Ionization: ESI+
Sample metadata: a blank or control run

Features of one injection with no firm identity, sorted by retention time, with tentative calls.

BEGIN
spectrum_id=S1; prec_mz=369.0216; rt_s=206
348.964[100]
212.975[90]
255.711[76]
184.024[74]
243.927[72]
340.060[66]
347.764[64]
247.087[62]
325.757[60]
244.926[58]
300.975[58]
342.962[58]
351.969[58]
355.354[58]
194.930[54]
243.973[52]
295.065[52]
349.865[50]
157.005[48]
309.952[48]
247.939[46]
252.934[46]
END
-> Reads as inorganic or metal-containing ion.

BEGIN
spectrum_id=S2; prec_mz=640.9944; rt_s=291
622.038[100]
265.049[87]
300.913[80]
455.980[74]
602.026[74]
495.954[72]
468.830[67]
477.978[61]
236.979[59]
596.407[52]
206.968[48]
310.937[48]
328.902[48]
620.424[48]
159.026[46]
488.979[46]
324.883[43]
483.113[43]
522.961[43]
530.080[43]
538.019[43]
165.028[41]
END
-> Reads as inorganic or metal-containing ion.

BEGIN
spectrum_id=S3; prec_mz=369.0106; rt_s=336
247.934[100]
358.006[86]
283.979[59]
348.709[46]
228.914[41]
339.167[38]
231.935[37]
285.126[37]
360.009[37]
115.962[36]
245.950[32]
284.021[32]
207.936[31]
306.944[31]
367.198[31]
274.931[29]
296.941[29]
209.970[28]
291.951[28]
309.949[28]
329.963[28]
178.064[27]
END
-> Reads as inorganic or metal-containing ion.

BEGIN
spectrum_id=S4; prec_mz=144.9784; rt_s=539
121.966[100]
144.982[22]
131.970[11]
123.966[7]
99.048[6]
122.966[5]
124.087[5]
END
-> Reads as inorganic or metal-containing ion. This scan alone may not settle the call.

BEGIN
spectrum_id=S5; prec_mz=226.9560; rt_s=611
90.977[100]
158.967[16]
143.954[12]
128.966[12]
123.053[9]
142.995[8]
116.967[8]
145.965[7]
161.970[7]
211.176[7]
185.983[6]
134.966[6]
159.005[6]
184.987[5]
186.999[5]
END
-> Reads as inorganic or metal-containing ion.

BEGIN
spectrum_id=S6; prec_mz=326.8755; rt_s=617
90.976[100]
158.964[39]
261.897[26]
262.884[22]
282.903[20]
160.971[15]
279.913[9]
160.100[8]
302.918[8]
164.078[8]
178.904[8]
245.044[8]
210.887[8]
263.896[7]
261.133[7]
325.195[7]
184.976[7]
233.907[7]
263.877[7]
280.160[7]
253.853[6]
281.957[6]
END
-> Reads as inorganic or metal-containing ion.

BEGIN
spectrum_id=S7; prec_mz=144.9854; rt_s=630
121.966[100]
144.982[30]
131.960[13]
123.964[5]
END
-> Tentative composition C5H2N2NaS+. Much of the strong signal is not assigned to this ion.
